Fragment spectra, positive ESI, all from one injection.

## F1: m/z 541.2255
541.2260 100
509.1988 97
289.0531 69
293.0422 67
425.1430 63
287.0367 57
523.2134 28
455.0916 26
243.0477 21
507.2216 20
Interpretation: Likely formula C24H38O12 ([M+Na]+, ion C24H38NaO12+). This scan alone may not settle the call. tR 314 s.
Peak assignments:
m/z 243.0477 C8H12NaO7+
m/z 289.0531 C9H14NaO9+
m/z 425.1430 C18H26NaO10+
m/z 509.1988 C23H34NaO11+ (loss of CH4O)
m/z 541.2260 C24H38NaO12+ (precursor)

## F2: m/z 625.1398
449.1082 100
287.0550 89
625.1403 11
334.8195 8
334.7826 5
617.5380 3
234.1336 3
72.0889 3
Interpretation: Tentative composition C27H29O17+. tR 255 s.
Peak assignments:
m/z 287.0550 C15H11O6+
m/z 449.1082 C21H21O11+
m/z 625.1403 C27H29O17+ (precursor)
Chance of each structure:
O=C(O)C1OC(OCC2OC(Oc3cc(O)c4c(=O)cc(-c5ccc(O)c(O)c5)oc4c3)C(O)C(O)C2O)C(O)C(O)C1O as [M+H]+ 0.34
O=C(O)C1OC(Oc2cc(O)c3cc(OC4OC(CO)C(O)C(O)C4O)c(-c4ccc(O)c(O)c4)[o+]c3c2)C(O)C(O)C1O as [M]+ 0.04
other 0.62

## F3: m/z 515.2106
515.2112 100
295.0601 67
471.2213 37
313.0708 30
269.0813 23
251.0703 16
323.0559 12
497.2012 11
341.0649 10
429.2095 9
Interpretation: Tentative composition C22H36NaO12+. tR 271 s.

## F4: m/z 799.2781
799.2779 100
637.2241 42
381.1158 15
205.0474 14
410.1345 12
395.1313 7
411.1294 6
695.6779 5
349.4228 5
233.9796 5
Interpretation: Likely formula C38H48O17 ([M+Na]+, ion C38H48NaO17+). tR 313 s.
Peak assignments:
m/z 205.0474 C9H10NaO4+
m/z 381.1158 C16H22NaO9+
m/z 410.1345 C21H23NaO7+•
m/z 799.2779 C38H48NaO17+ (precursor)
Chance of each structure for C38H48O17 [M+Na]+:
COc1cc(C2Oc3c(OC)cc(C=CCO)cc3C2CO)cc(OC)c1OC(CO)C(O)c1cc(OC)c(OC2OC(CO)C(O)C(O)C2O)c(OC)c1 (in silico) 0.06
COc1cc(C2OCC3C(c4cc(OC)c(OC(CO)C(O)c5cc(OC)c(OC6OC(CO)C(O)C(O)C6O)c(OC)c5)c(OC)c4)OCC23)ccc1O (in silico) 0.05
other 0.89

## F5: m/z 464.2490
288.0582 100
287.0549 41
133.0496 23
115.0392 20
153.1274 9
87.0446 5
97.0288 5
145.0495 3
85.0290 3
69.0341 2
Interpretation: Ion formula C21H38NO10+; adduct and structure open. This scan alone may not settle the call. Much of the strong signal is not assigned to this ion. tR 304 s.

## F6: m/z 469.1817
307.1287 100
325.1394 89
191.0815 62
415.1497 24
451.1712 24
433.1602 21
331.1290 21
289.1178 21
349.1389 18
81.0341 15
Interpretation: Tentative composition C21H29N2O10+. tR 266 s.
Peak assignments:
m/z 81.0341 C5H5O+
m/z 191.0815 C10H11N2O2+
m/z 289.1178 C12H19NO7+•
m/z 307.1287 C15H19N2O5+
m/z 325.1394 C15H21N2O6+
m/z 331.1290 C17H19N2O5+
m/z 349.1389 C14H23NO9+•
m/z 433.1602 C21H25N2O8+ (loss of 2 H2O)
m/z 451.1712 C21H27N2O9+ (loss of H2O)

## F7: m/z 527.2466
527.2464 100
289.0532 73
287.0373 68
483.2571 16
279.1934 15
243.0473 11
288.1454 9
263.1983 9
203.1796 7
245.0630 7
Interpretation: Likely formula C24H40O11 ([M+Na]+, ion C24H40NaO11+). tR 306 s.
Peak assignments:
m/z 203.1796 C15H23+
m/z 243.0473 C8H12NaO7+
m/z 245.0630 C8H14NaO7+
m/z 263.1983 C15H28NaO2+
m/z 279.1934 C15H28NaO3+
m/z 287.0373 C9H12NaO9+
m/z 289.0532 C9H14NaO9+
m/z 483.2571 C23H40NaO9+ (loss of CO2)
m/z 527.2464 C24H40NaO11+ (precursor)

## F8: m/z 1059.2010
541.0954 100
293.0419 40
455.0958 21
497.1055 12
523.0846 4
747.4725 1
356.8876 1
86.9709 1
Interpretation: Ion formula C48H44NaO26+; adduct and structure open. Much of the strong signal is not assigned to this ion. tR 311 s.

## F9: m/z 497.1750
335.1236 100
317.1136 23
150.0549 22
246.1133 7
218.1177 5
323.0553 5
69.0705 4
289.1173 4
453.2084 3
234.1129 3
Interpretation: Likely formula C22H28N2O11 ([M+H]+, ion C22H29N2O11+). tR 287 s.
Peak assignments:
m/z 69.0705 C5H9+
m/z 150.0549 C8H8NO2+
m/z 218.1177 C13H16NO2+
m/z 246.1133 C14H16NO3+
m/z 317.1136 C16H17N2O5+
m/z 335.1236 C16H19N2O6+

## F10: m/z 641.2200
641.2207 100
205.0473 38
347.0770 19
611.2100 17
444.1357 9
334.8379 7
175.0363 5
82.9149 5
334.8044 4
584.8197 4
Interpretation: Tentative composition C31H38NaO13+. This scan alone may not settle the call. tR 265 s.
Peak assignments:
m/z 175.0363 C8H8NaO3+
m/z 205.0473 C9H10NaO4+
m/z 611.2100 C30H36NaO12+ (loss of CH2O)
m/z 641.2207 C31H38NaO13+ (precursor)

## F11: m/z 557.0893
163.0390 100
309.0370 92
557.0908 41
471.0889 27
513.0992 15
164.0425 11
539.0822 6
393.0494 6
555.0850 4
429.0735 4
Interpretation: Likely formula C24H22O14 ([M+Na]+, ion C24H22NaO14+). Class: Flavonoids. This scan alone may not settle the call. tR 293 s.
Peak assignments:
m/z 163.0390 C9H7O3+
m/z 309.0370 C15H10NaO6+
m/z 539.0822 C24H20NaO13+ (loss of H2O)
Chance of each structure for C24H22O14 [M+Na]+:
UNII-Y21Y84KXUM, O=C(O)CC(=O)OCC1OC(Oc2c(-c3ccc(O)cc3)oc3cc(O)cc(O)c3c2=O)C(O)C(O)C1O 0.44
O=C(O)CC(=O)OC1C(O)C(CO)OC(Oc2c(-c3ccc(O)cc3)oc3cc(O)cc(O)c3c2=O)C1O 0.12
O=C(O)CC(=O)OC1C(CO)OC(Oc2c(-c3ccc(O)cc3)oc3cc(O)cc(O)c3c2=O)C(O)C1O 0.10
other 0.34

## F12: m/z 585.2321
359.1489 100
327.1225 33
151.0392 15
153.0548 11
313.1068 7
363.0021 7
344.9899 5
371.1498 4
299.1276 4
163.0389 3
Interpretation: Likely formula C31H36O11 ([M+H]+, ion C31H37O11+). tR 294 s.
Peak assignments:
m/z 151.0392 C8H7O3+
m/z 153.0548 C8H9O3+
m/z 299.1276 C18H19O4+
m/z 313.1068 C18H17O5+
m/z 327.1225 C19H19O5+
m/z 359.1489 C20H23O6+
m/z 371.1498 C21H23O6+

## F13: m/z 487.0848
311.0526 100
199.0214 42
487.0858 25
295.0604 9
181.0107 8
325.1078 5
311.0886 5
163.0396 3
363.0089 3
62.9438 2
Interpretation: Likely eriodictoyl-7-O-beta-D-glucopyranosiduronic acid, O=C1CC(c2ccc(O)c(O)c2)Oc2cc(OC3OC(C(=O)O)C(O)C(O)C3O)cc(O)c21 or a close isomer (C21H20O12, [M+Na]+). tR 277 s.
Peak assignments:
m/z 181.0107 C6H6NaO5+
m/z 199.0214 C6H8NaO6+
m/z 311.0526 C15H12NaO6+
m/z 325.1078 C19H17O5+
m/z 487.0858 C21H20NaO12+ (precursor)
Chance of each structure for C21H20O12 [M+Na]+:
eriodictoyl-7-O-beta-D-glucopyranosiduronic acid, O=C1CC(c2ccc(O)c(O)c2)Oc2cc(OC3OC(C(=O)O)C(O)C(O)C3O)cc(O)c21 0.37
O=C1c2c(O)cc(O)cc2OC(c2ccc(O)cc2)C1OC1OC(C(=O)O)C(O)C(O)C1O 0.14
other 0.49

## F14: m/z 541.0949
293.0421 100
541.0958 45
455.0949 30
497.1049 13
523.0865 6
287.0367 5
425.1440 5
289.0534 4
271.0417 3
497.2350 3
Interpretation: Likely O=C(O)CC(=O)OCC1OC(Oc2cc(O)c3c(=O)cc(-c4ccc(O)cc4)oc3c2)C(O)C(O)C1O or a close isomer (C24H22O13, [M+Na]+). tR 312 s.
Peak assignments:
m/z 289.0534 C9H14NaO9+
m/z 293.0421 C15H10NaO5+
m/z 455.0949 C21H20NaO10+ (loss of C3H2O3)
m/z 497.1049 C23H22NaO11+ (loss of CO2)
m/z 523.0865 C24H20NaO12+ (loss of H2O)
m/z 541.0958 C24H22NaO13+ (precursor)
Chance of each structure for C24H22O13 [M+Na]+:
O=C(O)CC(=O)OCC1OC(Oc2cc(O)c3c(=O)cc(-c4ccc(O)cc4)oc3c2)C(O)C(O)C1O 0.16
Malonylgenistin, O=C(O)CC(=O)OCC1OC(Oc2cc(O)c3c(=O)c(-c4ccc(O)cc4)coc3c2)C(O)C(O)C1O 0.06
other 0.78

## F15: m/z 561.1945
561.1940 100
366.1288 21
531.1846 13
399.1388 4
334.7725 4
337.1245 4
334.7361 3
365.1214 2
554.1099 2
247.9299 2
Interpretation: Ion formula C26H34NaO12+; adduct and structure open. This scan alone may not settle the call. tR 268 s.
Peak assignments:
m/z 365.1214 C16H22NaO8+
m/z 366.1288 C16H23NaO8+•
m/z 531.1846 C25H32NaO11+ (loss of CH2O)
m/z 561.1940 C26H34NaO12+ (precursor)

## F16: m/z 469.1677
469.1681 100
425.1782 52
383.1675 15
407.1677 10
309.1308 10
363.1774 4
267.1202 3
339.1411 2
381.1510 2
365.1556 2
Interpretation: Mass differences fit CO2 to 425.1782, C3H2O3 to 383.1675. Tentative formulas, best first: C17H29N2O13+ (100% of fragment height); C26H29O6S+ (100% of fragment height). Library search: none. tR 288 s.

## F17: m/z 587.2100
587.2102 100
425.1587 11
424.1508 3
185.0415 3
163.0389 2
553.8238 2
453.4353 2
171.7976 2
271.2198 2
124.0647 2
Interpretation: Tentative composition C28H36NaO12+. tR 319 s.
Peak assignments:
m/z 163.0389 C9H7O3+
m/z 424.1508 C22H25NaO7+•
m/z 425.1587 C22H26NaO7+
m/z 587.2102 C28H36NaO12+ (precursor)
Chance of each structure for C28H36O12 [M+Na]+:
Traxillaside, COc1cc(CC2C(=O)OCC2Cc2cc(OC)c(OC)c(OC)c2)ccc1OC1OC(CO)C(O)C(O)C1O 0.34
other 0.66

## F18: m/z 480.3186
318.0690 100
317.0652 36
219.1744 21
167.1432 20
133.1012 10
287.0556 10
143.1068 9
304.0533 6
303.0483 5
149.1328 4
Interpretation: Tentative composition C23H46NO9+. This scan alone may not settle the call. Much of the strong signal is not assigned to this ion. tR 276 s.

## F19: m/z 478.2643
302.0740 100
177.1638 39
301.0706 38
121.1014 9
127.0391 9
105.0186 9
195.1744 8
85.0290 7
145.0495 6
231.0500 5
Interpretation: Ion formula C22H40NO10+; adduct and structure open. This scan alone may not settle the call. Much of the strong signal is not assigned to this ion. tR 299 s.

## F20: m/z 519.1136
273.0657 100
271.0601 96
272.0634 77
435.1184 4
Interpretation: Ion formula C24H23O13+; adduct and structure open. tR 310 s.
Peak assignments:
m/z 271.0601 C15H11O5+

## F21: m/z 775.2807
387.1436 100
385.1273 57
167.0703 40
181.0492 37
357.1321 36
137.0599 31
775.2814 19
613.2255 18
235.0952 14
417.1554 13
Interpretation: Tentative composition C38H47O17+. This scan alone may not settle the call. tR 279 s.
Peak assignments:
m/z 137.0599 C8H9O2+
m/z 167.0703 C9H11O3+
m/z 387.1436 C21H23O7+
m/z 417.1554 C22H25O8+
m/z 775.2814 C38H47O17+ (precursor)

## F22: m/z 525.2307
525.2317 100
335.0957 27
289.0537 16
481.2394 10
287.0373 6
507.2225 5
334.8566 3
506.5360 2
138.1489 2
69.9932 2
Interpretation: Likely formula C24H38O11 ([M+Na]+, ion C24H38NaO11+). This scan alone may not settle the call. tR 303 s.
Peak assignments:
m/z 287.0373 C9H12NaO9+
m/z 289.0537 C9H14NaO9+
m/z 335.0957 C11H20NaO10+
m/z 507.2225 C24H36NaO10+ (loss of H2O)
m/z 525.2317 C24H38NaO11+ (precursor)

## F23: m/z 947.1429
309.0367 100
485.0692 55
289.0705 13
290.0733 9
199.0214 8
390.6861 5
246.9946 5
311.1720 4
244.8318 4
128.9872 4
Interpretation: Tentative composition C42H36NaO24+. Another ion of the same compound would help confirm this. tR 276 s.
Peak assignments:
m/z 199.0214 C6H8NaO6+
m/z 246.9946 C4H7O12+
m/z 309.0367 C15H10NaO6+

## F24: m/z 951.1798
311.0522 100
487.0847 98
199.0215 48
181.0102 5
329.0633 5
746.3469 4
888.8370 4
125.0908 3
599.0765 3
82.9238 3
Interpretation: Tentative composition C42H40NaO24+. This scan alone may not settle the call. tR 277 s.
Peak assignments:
m/z 199.0215 C6H8NaO6+
m/z 329.0633 C15H14NaO7+

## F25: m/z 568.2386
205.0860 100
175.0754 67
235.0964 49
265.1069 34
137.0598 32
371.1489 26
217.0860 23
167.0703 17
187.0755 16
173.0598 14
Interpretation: [M+NH4]+ of C27H34O12; a weak lead is Isoeucommin A, COc1cc(C2OCC3C(c4cc(OC)c(O)c(OC)c4)OCC23)ccc1OC1OC(CO)C(O)C(O)C1O or something close to it. Class: Lignan glycosides. tR 288 s.
Peak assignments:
m/z 137.0598 C8H9O2+
m/z 167.0703 C9H11O3+
m/z 173.0598 C11H9O2+
m/z 175.0754 C11H11O2+
m/z 187.0755 C12H11O2+
m/z 205.0860 C12H13O3+
m/z 217.0860 C13H13O3+
m/z 235.0964 C13H15O4+
m/z 265.1069 C14H17O5+
m/z 371.1489 C21H23O6+
Chance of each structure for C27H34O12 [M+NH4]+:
Isoeucommin A, COc1cc(C2OCC3C(c4cc(OC)c(O)c(OC)c4)OCC23)ccc1OC1OC(CO)C(O)C(O)C1O 0.26
Eucommin A, COc1cc(C2OCC3C(c4cc(OC)c(OC5OC(CO)C(O)C(O)C5O)c(OC)c4)OCC23)ccc1O 0.11
other 0.63

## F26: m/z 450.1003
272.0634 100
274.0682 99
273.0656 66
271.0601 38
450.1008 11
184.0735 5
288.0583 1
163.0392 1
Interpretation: Mass differences fit C6H8O6 to 274.0682. Tentative formulas, best first: C18H21NNaO11+ (100% of fragment height); C24H20NO6S+ (100% of fragment height); C16H24N3O8S2+ (100% of fragment height). Top candidate: [M+Na]+ of C18H21NO11. Under C18H21NNaO11+: fragments: 272.0634 C7H14NO10+, 184.0735 C10H11NNaO+. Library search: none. tR 296 s.

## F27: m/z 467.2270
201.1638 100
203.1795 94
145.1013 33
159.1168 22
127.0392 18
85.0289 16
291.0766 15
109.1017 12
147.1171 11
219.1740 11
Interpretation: Tentative composition C24H35O9+. This scan alone may not settle the call. tR 287 s.
Peak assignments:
m/z 85.0289 C4H5O2+
m/z 109.1017 C8H13+
m/z 127.0392 C6H7O3+
m/z 145.1013 C11H13+
m/z 147.1171 C11H15+
m/z 159.1168 C12H15+
m/z 201.1638 C15H21+
m/z 203.1795 C15H23+

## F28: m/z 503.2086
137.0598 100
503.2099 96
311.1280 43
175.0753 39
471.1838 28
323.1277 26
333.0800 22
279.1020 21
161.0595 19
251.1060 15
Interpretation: Likely formula C21H36O12 ([M+Na]+, ion C21H36NaO12+). This scan alone may not settle the call. tR 263 s.
Peak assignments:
m/z 137.0598 C8H9O2+
m/z 161.0595 C10H9O2+
m/z 175.0753 C11H11O2+
m/z 333.0800 C11H18NaO10+
m/z 471.1838 C20H32NaO11+ (loss of CH4O)
m/z 503.2099 C21H36NaO12+ (precursor)

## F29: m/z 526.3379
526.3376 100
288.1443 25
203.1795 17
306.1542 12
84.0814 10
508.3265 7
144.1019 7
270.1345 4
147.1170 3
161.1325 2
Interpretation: Tentative composition C28H48NO8+. tR 306 s.
Peak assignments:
m/z 84.0814 C5H10N+
m/z 144.1019 C7H14NO2+
m/z 147.1170 C11H15+
m/z 161.1325 C12H17+
m/z 203.1795 C15H23+
m/z 270.1345 C13H20NO5+
m/z 288.1443 C13H22NO6+
m/z 508.3265 C28H46NO7+ (loss of H2O)
m/z 526.3376 C28H48NO8+ (precursor)

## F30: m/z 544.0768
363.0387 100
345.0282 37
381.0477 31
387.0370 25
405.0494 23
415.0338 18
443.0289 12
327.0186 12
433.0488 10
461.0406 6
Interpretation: Tentative formulas, best first: C21H22NO14S+ (84% of fragment height). Under C21H22NO14S+: main product ions: 461.0406 C17H17O13S+, 443.0289 C17H15O12S+, 415.0338 C16H15O11S+, 405.0494 C15H17O11S+, 387.0370 C18H11O10+, 381.0477 C16H13O11+, 363.0387 C13H15O10S+, 345.0282 C13H13O9S+, 327.0186 C13H11O8S+. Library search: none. tR 278 s.

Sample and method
Organism: Chrysanthemum
Mass spectrometer: Orbitrap Fusion
This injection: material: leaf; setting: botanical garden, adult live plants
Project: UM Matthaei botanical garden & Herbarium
Keywords: Plant peptides
Accession: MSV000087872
